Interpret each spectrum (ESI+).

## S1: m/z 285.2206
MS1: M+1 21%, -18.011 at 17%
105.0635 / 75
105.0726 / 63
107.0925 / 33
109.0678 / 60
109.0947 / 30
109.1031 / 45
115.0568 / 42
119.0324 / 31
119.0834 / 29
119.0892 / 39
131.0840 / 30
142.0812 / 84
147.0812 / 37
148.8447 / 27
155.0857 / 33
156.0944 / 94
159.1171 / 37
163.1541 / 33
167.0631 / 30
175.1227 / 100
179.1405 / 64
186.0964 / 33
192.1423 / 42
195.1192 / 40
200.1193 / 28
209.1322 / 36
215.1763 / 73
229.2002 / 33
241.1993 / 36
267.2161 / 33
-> Ion formula probably C20H29O+. Much of the strong signal is not assigned to this ion. It comes off at 2.9 min. CE 20.

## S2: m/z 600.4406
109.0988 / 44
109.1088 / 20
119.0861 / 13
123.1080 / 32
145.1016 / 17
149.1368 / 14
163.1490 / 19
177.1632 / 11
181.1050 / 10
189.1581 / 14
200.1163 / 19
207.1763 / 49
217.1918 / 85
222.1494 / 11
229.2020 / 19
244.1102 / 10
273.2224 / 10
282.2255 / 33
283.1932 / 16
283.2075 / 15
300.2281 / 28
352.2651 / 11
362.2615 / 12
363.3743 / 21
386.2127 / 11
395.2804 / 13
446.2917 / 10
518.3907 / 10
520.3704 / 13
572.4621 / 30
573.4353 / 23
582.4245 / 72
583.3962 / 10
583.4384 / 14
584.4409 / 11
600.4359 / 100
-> Small ions: 163.1490 C12H19+, 145.1016 C11H13+, 119.0861 C9H11+. It comes off at 2.9 min. CE 20.

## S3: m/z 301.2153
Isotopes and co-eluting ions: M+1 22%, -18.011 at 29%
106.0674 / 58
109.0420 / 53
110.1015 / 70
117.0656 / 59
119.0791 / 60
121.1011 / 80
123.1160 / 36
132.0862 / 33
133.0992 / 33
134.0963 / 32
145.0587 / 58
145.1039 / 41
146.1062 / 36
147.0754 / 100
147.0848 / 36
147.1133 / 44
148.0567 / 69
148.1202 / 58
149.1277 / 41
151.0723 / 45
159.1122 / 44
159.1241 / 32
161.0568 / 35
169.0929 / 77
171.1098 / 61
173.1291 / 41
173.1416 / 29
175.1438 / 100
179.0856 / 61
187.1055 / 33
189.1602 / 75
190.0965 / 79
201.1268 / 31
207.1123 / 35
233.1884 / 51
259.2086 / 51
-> Ion formula probably C20H29O2+. Much of the strong signal is not assigned to this ion. It comes off at 3.0 min. CE 20.

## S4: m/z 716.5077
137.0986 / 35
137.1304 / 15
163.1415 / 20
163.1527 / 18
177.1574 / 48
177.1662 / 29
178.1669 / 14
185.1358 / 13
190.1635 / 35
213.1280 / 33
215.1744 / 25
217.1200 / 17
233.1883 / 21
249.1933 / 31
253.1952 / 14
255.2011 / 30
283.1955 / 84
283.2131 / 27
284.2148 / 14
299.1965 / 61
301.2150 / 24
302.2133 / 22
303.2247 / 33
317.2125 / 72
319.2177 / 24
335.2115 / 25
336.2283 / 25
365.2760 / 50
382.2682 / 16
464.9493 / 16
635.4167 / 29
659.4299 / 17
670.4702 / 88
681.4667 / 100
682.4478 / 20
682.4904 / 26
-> Losses from the precursor: C2H6O to 670.4702. It comes off at 3.0 min. CE 20.

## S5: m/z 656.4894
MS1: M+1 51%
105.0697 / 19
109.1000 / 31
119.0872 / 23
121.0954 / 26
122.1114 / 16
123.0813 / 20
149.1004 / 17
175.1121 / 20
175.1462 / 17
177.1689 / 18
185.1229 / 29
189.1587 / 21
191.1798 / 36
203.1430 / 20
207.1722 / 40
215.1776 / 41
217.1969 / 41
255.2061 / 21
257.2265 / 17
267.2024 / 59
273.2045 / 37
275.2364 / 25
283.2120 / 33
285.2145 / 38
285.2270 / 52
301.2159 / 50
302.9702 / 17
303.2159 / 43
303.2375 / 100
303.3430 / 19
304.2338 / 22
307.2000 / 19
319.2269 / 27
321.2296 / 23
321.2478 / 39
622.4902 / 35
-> Small ions: 123.0813 C8H11O+, 105.0697 C8H9+. It comes off at 2.9 min. CE 20.

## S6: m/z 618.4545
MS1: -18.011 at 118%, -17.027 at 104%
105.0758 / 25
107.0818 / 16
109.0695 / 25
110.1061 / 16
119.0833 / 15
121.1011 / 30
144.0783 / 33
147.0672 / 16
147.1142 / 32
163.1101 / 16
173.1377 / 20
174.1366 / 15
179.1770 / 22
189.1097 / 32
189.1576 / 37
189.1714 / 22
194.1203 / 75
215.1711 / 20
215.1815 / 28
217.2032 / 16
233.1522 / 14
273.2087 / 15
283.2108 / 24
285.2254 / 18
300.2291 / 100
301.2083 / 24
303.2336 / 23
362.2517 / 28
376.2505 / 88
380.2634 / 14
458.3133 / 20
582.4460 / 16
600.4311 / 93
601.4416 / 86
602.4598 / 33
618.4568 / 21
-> Small ions: 121.1011 C9H13+. It comes off at 2.9 min. CE 20.

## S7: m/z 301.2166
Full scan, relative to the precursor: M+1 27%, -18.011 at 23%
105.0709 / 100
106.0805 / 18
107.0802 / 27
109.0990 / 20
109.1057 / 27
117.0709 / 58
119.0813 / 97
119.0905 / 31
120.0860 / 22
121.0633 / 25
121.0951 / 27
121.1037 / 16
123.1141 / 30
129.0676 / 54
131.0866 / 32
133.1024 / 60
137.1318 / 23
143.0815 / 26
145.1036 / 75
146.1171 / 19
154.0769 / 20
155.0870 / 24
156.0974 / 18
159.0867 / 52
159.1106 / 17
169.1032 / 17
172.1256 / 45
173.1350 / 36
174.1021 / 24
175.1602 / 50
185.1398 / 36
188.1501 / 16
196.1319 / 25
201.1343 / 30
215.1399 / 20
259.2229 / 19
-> Ion formula probably C20H29O2+. This scan alone may not settle the call. Much of the strong signal is not assigned to this ion. It comes off at 2.9 min. CE 20.

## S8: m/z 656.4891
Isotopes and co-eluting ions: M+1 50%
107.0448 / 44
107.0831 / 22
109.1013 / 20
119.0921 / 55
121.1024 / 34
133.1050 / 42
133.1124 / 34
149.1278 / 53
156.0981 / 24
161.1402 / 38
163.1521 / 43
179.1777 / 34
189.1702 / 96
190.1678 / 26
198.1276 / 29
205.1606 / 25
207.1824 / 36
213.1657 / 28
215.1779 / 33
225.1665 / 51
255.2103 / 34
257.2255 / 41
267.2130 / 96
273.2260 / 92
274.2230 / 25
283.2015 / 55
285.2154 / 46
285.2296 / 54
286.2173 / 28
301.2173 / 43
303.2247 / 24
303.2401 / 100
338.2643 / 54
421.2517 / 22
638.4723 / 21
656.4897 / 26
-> Small ions: 161.1402 C6H17N4O+, 149.1278 C6H17N2O2+, 109.1013 C8H13+. It comes off at 2.9 min. CE 20.

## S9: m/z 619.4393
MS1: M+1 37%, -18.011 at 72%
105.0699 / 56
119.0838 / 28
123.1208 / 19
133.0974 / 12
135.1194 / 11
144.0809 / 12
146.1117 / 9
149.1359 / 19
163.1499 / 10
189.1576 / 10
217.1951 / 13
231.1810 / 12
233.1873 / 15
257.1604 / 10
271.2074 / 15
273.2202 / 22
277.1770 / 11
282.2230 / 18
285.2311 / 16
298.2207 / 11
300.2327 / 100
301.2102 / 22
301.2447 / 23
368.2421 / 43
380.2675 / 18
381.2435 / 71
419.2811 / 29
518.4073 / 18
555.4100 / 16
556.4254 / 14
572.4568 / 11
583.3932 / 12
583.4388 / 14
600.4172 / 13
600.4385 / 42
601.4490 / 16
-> Small ions: 144.0809 C10H10N+, 105.0699 C8H9+. It comes off at 2.9 min. CE 20.

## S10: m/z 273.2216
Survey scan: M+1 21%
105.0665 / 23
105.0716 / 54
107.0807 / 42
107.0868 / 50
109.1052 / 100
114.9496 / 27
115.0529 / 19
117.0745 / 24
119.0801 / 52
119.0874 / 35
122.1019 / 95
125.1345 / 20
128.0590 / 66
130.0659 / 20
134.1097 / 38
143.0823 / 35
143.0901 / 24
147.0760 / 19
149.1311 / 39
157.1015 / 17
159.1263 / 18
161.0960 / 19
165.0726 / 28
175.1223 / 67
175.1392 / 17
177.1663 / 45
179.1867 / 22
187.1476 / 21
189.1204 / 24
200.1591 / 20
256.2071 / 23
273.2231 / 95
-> Ion formula probably C19H29O+. This scan alone may not settle the call. Much of the strong signal is not assigned to this ion. It comes off at 2.9 min. CE 20.

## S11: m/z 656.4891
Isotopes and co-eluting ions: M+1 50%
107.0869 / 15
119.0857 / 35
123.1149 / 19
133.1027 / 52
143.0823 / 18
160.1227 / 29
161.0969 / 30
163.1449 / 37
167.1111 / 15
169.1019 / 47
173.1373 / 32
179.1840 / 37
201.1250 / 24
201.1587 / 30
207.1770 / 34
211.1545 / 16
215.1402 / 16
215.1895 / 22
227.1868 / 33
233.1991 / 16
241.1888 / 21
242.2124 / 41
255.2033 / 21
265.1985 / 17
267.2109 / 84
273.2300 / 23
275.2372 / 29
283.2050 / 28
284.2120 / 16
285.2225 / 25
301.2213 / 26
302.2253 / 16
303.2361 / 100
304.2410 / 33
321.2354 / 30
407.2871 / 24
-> Small ions: 169.1019 C13H13+, 119.0857 C9H11+. It comes off at 2.9 min. CE 20.

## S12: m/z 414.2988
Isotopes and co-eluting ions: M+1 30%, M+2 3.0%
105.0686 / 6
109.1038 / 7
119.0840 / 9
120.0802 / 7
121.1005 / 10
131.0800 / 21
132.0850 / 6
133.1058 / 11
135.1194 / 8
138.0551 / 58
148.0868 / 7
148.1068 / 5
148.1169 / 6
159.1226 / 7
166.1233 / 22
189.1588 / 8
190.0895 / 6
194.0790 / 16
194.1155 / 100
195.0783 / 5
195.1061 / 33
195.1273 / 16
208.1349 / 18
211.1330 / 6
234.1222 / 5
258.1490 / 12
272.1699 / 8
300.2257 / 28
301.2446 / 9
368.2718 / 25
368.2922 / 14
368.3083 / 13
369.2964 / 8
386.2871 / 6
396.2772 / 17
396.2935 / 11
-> Ion formula probably C26H40NO3+. This spectrum alone may not be enough to confirm it. It comes off at 3.0 min. CE 20.

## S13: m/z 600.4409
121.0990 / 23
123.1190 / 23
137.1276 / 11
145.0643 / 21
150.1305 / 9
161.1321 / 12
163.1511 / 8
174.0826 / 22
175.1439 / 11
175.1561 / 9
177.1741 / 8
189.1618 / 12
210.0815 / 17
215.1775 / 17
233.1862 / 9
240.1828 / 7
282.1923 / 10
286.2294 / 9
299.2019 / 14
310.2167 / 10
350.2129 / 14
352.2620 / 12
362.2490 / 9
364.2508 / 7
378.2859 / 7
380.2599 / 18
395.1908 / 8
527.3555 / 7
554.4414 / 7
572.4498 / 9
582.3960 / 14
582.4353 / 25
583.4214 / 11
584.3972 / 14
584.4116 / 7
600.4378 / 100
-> Losses from the precursor: CO to 572.4498. Small ions: 161.1321 C12H17+. It comes off at 3.0 min. CE 20.

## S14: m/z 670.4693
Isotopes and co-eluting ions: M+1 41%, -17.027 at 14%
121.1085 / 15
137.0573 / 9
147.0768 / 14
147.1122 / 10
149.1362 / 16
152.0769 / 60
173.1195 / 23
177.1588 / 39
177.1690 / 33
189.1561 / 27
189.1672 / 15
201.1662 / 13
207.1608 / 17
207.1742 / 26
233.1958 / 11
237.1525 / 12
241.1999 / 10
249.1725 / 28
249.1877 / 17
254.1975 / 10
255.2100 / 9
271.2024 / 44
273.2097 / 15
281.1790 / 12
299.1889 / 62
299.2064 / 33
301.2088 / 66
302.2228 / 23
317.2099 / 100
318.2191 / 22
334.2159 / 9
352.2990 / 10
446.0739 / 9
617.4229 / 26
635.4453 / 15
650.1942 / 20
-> Ion formula probably C40H64NO7+. This scan alone may not settle the call. It comes off at 2.9 min. CE 20.

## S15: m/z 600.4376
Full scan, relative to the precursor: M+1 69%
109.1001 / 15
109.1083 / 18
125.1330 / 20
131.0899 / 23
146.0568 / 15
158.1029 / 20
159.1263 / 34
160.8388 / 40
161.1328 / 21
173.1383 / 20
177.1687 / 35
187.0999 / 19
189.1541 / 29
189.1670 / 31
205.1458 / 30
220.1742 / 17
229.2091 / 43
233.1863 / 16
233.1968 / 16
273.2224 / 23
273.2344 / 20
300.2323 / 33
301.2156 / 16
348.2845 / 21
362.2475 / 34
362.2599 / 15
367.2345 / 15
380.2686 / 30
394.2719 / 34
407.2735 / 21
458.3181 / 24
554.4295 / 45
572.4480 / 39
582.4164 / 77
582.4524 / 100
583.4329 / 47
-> Small ions: 161.1328 C12H17+, 125.1330 C9H17+. It comes off at 3.0 min. CE 20.

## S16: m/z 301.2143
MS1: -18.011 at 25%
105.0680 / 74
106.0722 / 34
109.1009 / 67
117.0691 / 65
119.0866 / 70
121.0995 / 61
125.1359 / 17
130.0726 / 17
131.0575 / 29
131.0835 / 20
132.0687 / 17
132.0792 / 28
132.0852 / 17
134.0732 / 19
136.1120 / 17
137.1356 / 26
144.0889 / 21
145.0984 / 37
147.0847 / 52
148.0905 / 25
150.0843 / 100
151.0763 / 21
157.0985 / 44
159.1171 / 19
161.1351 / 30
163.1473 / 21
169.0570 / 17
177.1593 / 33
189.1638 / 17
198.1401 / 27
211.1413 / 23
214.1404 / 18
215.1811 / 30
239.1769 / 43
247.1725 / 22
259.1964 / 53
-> Ion formula probably C20H29O2+. Much of the strong signal is not assigned to this ion. It comes off at 3.0 min. CE 20.

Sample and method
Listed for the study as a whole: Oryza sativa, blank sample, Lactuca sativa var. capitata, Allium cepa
Acquired on: Waters Xevo G2 Q-Tof
Run details: organism: Zingiber mioga; tissue: spike inflorescence
Data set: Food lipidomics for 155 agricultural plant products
